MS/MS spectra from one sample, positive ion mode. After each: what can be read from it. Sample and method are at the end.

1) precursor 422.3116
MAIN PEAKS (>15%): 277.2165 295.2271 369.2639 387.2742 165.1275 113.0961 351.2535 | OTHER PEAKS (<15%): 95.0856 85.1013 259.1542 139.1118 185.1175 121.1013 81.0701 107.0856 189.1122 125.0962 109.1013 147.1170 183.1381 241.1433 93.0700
Tentatively the lipid MG 18:1;O3 (C21H40O7, [M+NH4]+). (p = 0.51). Eluted at 7.7 min.
Annotated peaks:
  81.0701: C6H9+
  85.1013: C6H13+
  93.0700: C7H9+
  95.0856: C7H11+
  107.0856: C8H11+
  109.1013: C8H13+
  113.0961: C7H13O+
  121.1013: C9H13+
  125.0962: C8H13O+
  139.1118: C9H15O+
  147.1170: C11H15+
  165.1275: C11H17O+
  183.1381: C11H19O2+
  185.1175: C10H17O3+
  189.1122: C9H17O4+
  277.2165: C18H29O2+
  295.2271: C18H31O3+
  351.2535: C21H35O4+ (loss of H9NO3)
  369.2639: C21H37O5+ (loss of 2 H2O + NH3)
  387.2742: C21H39O6+ (loss of H2O + NH3)

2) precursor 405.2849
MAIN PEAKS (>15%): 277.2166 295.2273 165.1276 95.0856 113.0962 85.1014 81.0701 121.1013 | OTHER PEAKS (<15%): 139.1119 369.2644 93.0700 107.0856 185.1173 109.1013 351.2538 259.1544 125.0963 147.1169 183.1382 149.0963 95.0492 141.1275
Tentatively the lipid MG 18:1;O3 (C21H40O7, [M+H]+). (p = 0.53). Eluted at 7.8 min.
Annotated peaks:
  81.0701: C6H9+
  85.1014: C6H13+
  93.0700: C7H9+
  95.0492: C6H7O+
  95.0856: C7H11+
  107.0856: C8H11+
  109.1013: C8H13+
  113.0962: C7H13O+
  121.1013: C9H13+
  125.0963: C8H13O+
  139.1119: C9H15O+
  141.1275: C9H17O+
  147.1169: C11H15+
  149.0963: C10H13O+
  165.1276: C11H17O+
  183.1382: C11H19O2+
  185.1173: C10H17O3+
  259.1544: C13H23O5+
  277.2166: C18H29O2+
  295.2273: C18H31O3+
  351.2538: C21H35O4+ (loss of 3 H2O)
  369.2644: C21H37O5+ (loss of 2 H2O)

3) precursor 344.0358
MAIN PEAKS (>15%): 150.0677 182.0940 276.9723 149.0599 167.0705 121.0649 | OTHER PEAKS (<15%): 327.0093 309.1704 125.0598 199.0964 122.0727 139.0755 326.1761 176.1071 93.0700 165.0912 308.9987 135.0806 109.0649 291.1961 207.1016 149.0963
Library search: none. Ranked ion formulas (unconfirmed): C14H15ClNO5S+ 0.22. Losses from the precursor: NH3 to 327.0093. By mass alone: 139.0755 C8H11O2+, 135.0806 C9H11O+, 125.0598 C7H9O2+, 121.0649 C8H9O+, 109.0649 C7H9O+, 93.0700 C7H9+. Eluted at 7.8 min.

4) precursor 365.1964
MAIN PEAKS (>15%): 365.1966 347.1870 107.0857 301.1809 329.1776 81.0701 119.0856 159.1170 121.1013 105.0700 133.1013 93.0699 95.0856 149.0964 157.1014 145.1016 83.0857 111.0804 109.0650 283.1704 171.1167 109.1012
Likely formula C20H28O6 ([M+H]+, ion C20H29O6+). (p = 0.86). Eluted at 7.8 min.
Annotated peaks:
  81.0701: C6H9+
  83.0857: C6H11+
  93.0699: C7H9+
  95.0856: C7H11+
  105.0700: C8H9+
  107.0857: C8H11+
  109.0650: C7H9O+
  109.1012: C8H13+
  111.0804: C7H11O+
  119.0856: C9H11+
  121.1013: C9H13+
  133.1013: C10H13+
  145.1016: C11H13+
  149.0964: C10H13O+
  157.1014: C12H13+
  159.1170: C12H15+
  171.1167: C13H15+
  283.1704: C19H23O2+ (loss of CH6O4)
  301.1809: C19H25O3+ (loss of CH2O2 + H2O)
  365.1966: precursor

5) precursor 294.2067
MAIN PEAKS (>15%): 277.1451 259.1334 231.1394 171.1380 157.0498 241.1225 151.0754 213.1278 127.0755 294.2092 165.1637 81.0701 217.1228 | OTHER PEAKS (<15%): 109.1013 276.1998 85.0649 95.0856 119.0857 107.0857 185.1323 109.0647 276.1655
Best ion formula, uncertain: C17H28NO3+. Eluted at 7.8 min.

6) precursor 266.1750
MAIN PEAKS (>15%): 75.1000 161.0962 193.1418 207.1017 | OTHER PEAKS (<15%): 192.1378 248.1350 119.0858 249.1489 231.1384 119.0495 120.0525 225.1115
Likely formula C15H20O3 ([M+NH4]+, ion C15H24NO3+). Much of the strong signal is not assigned to this ion. Eluted at 7.9 min.

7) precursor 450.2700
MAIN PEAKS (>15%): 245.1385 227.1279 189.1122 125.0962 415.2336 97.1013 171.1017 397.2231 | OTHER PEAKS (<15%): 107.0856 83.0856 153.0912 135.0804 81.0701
Best ion formula, uncertain: C21H40NO9+. Eluted at 7.9 min.
Annotated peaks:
  81.0701: C6H9+
  83.0856: C6H11+
  97.1013: C7H13+
  107.0856: C8H11+
  125.0962: C8H13O+
  135.0804: C9H11O+
  153.0912: C9H13O2+
  171.1017: C9H15O3+
  189.1122: C9H17O4+
  227.1279: C12H19O4+
  245.1385: C12H21O5+
  397.2231: C21H33O7+ (loss of 2 H2O + NH3)
  415.2336: C21H35O8+ (loss of H2O + NH3)

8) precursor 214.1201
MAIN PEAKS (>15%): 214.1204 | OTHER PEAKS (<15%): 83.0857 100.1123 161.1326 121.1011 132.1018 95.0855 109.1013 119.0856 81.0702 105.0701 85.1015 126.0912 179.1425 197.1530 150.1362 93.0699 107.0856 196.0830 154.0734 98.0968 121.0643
Best ion formula, uncertain: C12H17NNaO+. This scan alone may not settle the call. (p = 0.78). Eluted at 7.9 min.
Annotated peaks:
  81.0702: C6H9+
  83.0857: C6H11+
  85.1015: C6H13+
  93.0699: C7H9+
  95.0855: C7H11+
  98.0968: C6H12N+
  100.1123: C6H14N+
  105.0701: C8H9+
  107.0856: C8H11+
  109.1013: C8H13+
  119.0856: C9H11+ (loss of C3H6NNaO)
  121.0643: C8H9O+ (loss of C4H8NNa)
  121.1011: C9H13+ (loss of C3H4NNaO)
  126.0912: C7H12NO+ (loss of C5H5Na)
  161.1326: C12H17+ (loss of NNaO)
  214.1204: precursor

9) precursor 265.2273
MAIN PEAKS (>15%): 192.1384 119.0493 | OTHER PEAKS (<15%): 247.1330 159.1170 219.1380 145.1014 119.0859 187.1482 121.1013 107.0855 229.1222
Best ion formula, uncertain: C16H29N2O+. This spectrum alone may not be enough to confirm it. (p = 0.66). Eluted at 7.9 min.
Annotated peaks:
  107.0855: C8H11+
  119.0493: C8H7O+
  119.0859: C9H11+
  121.1013: C9H13+
  145.1014: C11H13+
  187.1482: C14H19+ (loss of C2H10N2O)
  192.1384: C12H18NO+ (loss of C4H11N)

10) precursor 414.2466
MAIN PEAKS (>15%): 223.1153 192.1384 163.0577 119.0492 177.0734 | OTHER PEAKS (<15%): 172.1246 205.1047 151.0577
Best ion formula, uncertain: C19H37NNaO7+. This ion alone may not settle the call. Much of the strong signal is not assigned to this ion. Eluted at 8.0 min.

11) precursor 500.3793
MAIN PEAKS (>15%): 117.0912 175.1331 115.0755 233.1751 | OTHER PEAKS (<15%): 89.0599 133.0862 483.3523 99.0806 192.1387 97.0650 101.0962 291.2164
[M+NH4]+ of C24H50O9, probably PPG (8), CC(O)COC(C)COC(C)COC(C)COC(C)COC(C)COC(C)COC(C)CO. Likely class: Organooxygen compounds. (p = 0.75). Eluted at 8.0 min.
Annotated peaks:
  89.0599: C4H9O2+
  97.0650: C6H9O+
  99.0806: C6H11O+
  101.0962: C6H13O+
  115.0755: C6H11O2+
  117.0912: C6H13O2+
  133.0862: C6H13O3+
  175.1331: C9H19O3+
  192.1387: C12H18NO+
  233.1751: C12H25O4+
  483.3523: C24H51O9+ (loss of NH3)
Candidates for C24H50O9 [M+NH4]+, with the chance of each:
  PPG (8), CC(O)COC(C)COC(C)COC(C)COC(C)COC(C)COC(C)COC(C)CO: 75%
  OCCCOCCCOCCCOCCCOCCCOCCCOCCCOCCCO: 5%
  CC(O)COC(C)COC(C)COC(C)COCC(C)OCC(C)OCC(C)OCC(C)O: 4%
  something else: 16%

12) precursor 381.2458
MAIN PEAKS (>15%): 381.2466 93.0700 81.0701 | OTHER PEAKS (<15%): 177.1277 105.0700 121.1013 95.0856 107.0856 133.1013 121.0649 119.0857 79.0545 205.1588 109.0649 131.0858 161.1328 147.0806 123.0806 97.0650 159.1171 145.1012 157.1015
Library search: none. Ranked ion formulas (unconfirmed): C22H37O3S+ 0.56. Assuming C22H37O3S+: fragment formulas: 205.1588 C14H21O+, 177.1277 C12H17O+, 161.1328 C12H17+, 159.1171 C12H15+, 157.1015 C12H13+, 147.0806 C10H11O+, 145.1012 C11H13+, 133.1013 C10H13+, 131.0858 C10H11+, 123.0806 C8H11O+, 121.1013 C9H13+, 121.0649 C8H9O+, 119.0857 C9H11+, 109.0649 C7H9O+, 107.0856 C8H11+, 105.0700 C8H9+, 97.0650 C6H9O+, 95.0856 C7H11+, 93.0700 C7H9+, 81.0701 C6H9+, 79.0545 C6H7+. Eluted at 8.0 min.

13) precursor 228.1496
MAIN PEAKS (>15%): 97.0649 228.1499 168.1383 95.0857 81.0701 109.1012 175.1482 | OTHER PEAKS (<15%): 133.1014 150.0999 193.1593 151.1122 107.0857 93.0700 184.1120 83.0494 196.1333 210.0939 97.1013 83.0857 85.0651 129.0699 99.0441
Best ion formula, uncertain: C14H18N3+. This scan alone may not settle the call. Eluted at 8.0 min.

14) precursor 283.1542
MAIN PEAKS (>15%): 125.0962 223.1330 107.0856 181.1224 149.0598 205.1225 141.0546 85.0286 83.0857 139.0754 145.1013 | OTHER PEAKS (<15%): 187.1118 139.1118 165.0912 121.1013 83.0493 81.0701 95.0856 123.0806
Likely formula C15H22O5 ([M+H]+, ion C15H23O5+). (p = 0.89). Eluted at 8.1 min.
Annotated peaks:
  81.0701: C6H9+
  83.0493: C5H7O+
  83.0857: C6H11+
  85.0286: C4H5O2+
  95.0856: C7H11+
  107.0856: C8H11+
  121.1013: C9H13+
  123.0806: C8H11O+
  125.0962: C8H13O+
  139.0754: C8H11O2+
  139.1118: C9H15O+
  141.0546: C7H9O3+
  145.1013: C11H13+
  149.0598: C9H9O2+
  165.0912: C10H13O2+
  181.1224: C11H17O2+
  187.1118: C13H15O+ (loss of C2H8O4)
  205.1225: C13H17O2+ (loss of C2H6O3)
  223.1330: C13H19O3+ (loss of C2H4O2)

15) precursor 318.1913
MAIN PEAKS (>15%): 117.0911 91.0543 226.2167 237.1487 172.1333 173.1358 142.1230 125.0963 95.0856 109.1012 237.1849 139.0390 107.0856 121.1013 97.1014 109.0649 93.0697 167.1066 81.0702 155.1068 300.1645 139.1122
Composition C15H28NO6+; not identified further. This scan alone may not settle the call. (p = 0.98). Eluted at 8.1 min.
Annotated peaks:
  81.0702: C6H9+
  91.0543: C7H7+
  93.0697: C7H9+
  95.0856: C7H11+
  97.1014: C7H13+
  107.0856: C8H11+
  109.0649: C7H9O+
  109.1012: C8H13+
  117.0911: C6H13O2+
  121.1013: C9H13+
  125.0963: C8H13O+
  139.0390: C7H7O3+
  139.1122: C9H15O+
  155.1068: C9H15O2+
  167.1066: C10H15O2+
  172.1333: C9H18NO2+
  237.1487: C14H21O3+ (loss of CH7NO3)

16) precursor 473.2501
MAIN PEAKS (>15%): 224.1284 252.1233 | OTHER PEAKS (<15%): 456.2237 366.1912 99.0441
Best ion formula, uncertain: C25H38NaO7+. This ion alone may not settle the call. Much of the strong signal is not assigned to this ion. Eluted at 8.2 min.

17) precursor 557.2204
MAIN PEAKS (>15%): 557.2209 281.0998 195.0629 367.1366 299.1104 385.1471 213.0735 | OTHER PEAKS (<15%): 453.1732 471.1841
[M+Na]+ of C24H38O13, probably CC(O)CC(=O)OC(C)CC(=O)OC(C)CC(=O)OC(C)CC(=O)OC(C)CC(=O)OC(C)CC(=O)O. Likely class: Carboxylic acids and derivatives. (p = 0.79). Eluted at 8.2 min.
Annotated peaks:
  195.0629: C8H12NaO4+
  213.0735: C8H14NaO5+
  281.0998: C12H18NaO6+
  299.1104: C12H20NaO7+
  367.1366: C16H24NaO8+
  385.1471: C16H26NaO9+
  453.1732: C20H30NaO10+
  471.1841: C20H32NaO11+ (loss of C4H6O2)
  557.2209: precursor
Candidates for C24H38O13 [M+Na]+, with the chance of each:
  CC(O)CC(=O)OC(C)CC(=O)OC(C)CC(=O)OC(C)CC(=O)OC(C)CC(=O)OC(C)CC(=O)O: 79%
  something else: 21%

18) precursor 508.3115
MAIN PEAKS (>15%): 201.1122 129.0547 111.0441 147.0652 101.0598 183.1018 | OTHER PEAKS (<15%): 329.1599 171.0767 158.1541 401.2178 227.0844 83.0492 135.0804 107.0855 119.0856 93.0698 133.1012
[M+NH4]+ of C24H42O10, probably O=C(CCCCC(=O)OCCCCOC(=O)CCCCC(=O)OCCCCO)OCCCCO. Likely class: Carboxylic acids and derivatives. (p = 0.76). Eluted at 8.2 min.
Annotated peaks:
  83.0492: C5H7O+
  93.0698: C7H9+
  101.0598: C5H9O2+
  107.0855: C8H11+
  111.0441: C6H7O2+
  119.0856: C9H11+
  129.0547: C6H9O3+
  133.1012: C10H13+
  135.0804: C9H11O+
  147.0652: C6H11O4+
  158.1541: C9H20NO+
  183.1018: C10H15O3+
  201.1122: C10H17O4+
Candidates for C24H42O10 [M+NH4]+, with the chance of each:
  O=C(CCCCC(=O)OCCCCOC(=O)CCCCC(=O)OCCCCO)OCCCCO: 76%
  something else: 24%

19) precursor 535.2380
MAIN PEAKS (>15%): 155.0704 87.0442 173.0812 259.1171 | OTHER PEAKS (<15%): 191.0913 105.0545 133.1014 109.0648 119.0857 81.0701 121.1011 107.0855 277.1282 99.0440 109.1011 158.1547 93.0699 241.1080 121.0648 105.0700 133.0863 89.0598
[M+H]+ of C24H38O13, probably CC(O)CC(=O)OC(C)CC(=O)OC(C)CC(=O)OC(C)CC(=O)OC(C)CC(=O)OC(C)CC(=O)O. (p = 0.71). Eluted at 8.2 min.
Annotated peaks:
  81.0701: C6H9+
  87.0442: C4H7O2+
  89.0598: C4H9O2+
  93.0699: C7H9+
  99.0440: C5H7O2+
  105.0545: C4H9O3+
  105.0700: C8H9+
  107.0855: C8H11+
  109.0648: C7H9O+
  109.1011: C8H13+
  119.0857: C9H11+
  121.0648: C8H9O+
  121.1011: C9H13+
  133.0863: C6H13O3+
  133.1014: C10H13+
  155.0704: C8H11O3+
  173.0812: C8H13O4+
  191.0913: C8H15O5+
  241.1080: C12H17O5+
  259.1171: C12H19O6+
  277.1282: C12H21O7+
Candidates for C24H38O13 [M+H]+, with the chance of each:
  CC(O)CC(=O)OC(C)CC(=O)OC(C)CC(=O)OC(C)CC(=O)OC(C)CC(=O)OC(C)CC(=O)O: 71%
  something else: 29%

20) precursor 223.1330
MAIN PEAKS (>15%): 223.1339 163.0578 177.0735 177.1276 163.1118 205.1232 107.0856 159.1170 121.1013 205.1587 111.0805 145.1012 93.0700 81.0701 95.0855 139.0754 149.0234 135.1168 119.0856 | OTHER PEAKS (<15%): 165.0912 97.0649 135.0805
Likely formula C13H18O3 ([M+H]+, ion C13H19O3+). (p = 0.84). Eluted at 8.3 min.
Annotated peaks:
  81.0701: C6H9+
  93.0700: C7H9+
  95.0855: C7H11+
  97.0649: C6H9O+
  107.0856: C8H11+
  111.0805: C7H11O+
  119.0856: C9H11+
  121.1013: C9H13+
  135.0805: C9H11O+ (loss of C4H8O2)
  135.1168: C10H15+ (loss of C3H4O3)
  139.0754: C8H11O2+ (loss of C5H8O)
  145.1012: C11H13+ (loss of C2H6O3)
  159.1170: C12H15+ (loss of CH2O2 + H2O)
  163.1118: C11H15O+ (loss of C2H4O2)
  165.0912: C10H13O2+ (loss of C3H6O)
  177.1276: C12H17O+ (loss of CH2O2)
  205.1232: C13H17O2+ (loss of H2O)
  223.1339: precursor
Candidates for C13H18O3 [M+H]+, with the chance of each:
  2-Hydroxyibuprofen, CC(C(=O)O)c1ccc(CC(C)(C)O)cc1: 16%
  CC12CCC(C3(CCC(=O)O3)C1=O)C2(C)C: 4%
  something else: 80%

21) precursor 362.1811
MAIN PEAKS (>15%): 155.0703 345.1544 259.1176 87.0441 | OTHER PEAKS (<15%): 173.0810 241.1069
[M+NH4]+ of C16H24O8; best candidate, uncertain: CC1CC(=O)OC(C)CC(=O)OC(C)CC(=O)OC(C)CC(=O)O1. (p = 0.60). Eluted at 8.3 min.
Annotated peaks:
  87.0441: C4H7O2+
  155.0703: C8H11O3+
  173.0810: C8H13O4+
  241.1069: C12H17O5+
  259.1176: C12H19O6+
  345.1544: C16H25O8+ (loss of NH3)
Candidates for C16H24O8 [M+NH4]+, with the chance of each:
  CC1CC(=O)OC(C)CC(=O)OC(C)CC(=O)OC(C)CC(=O)O1: 60%
  something else: 40%

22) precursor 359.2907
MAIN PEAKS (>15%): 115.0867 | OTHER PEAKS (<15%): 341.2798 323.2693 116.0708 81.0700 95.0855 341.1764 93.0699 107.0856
Tentatively 3-hydroxytetradecanoyl ornithine, CCCCCCCCCCCC(O)CC(=O)NC(CCCN)C(=O)O or a related isomer (C19H38N2O4, [M+H]+). Likely class: Carboxylic acids and derivatives. (p = 0.69). Eluted at 8.3 min.
Annotated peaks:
  81.0700: C6H9+
  93.0699: C7H9+
  95.0855: C7H11+
  107.0856: C8H11+
  115.0867: C5H11N2O+
  116.0708: C5H10NO2+
  323.2693: C19H35N2O2+ (loss of 2 H2O)
  341.2798: C19H37N2O3+ (loss of H2O)
Candidates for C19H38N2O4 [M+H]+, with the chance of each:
  3-hydroxytetradecanoyl ornithine, CCCCCCCCCCCC(O)CC(=O)NC(CCCN)C(=O)O: 69%
  something else: 31%

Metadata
Source given for the study: environmental samples
MS platform: Q Exactive
Study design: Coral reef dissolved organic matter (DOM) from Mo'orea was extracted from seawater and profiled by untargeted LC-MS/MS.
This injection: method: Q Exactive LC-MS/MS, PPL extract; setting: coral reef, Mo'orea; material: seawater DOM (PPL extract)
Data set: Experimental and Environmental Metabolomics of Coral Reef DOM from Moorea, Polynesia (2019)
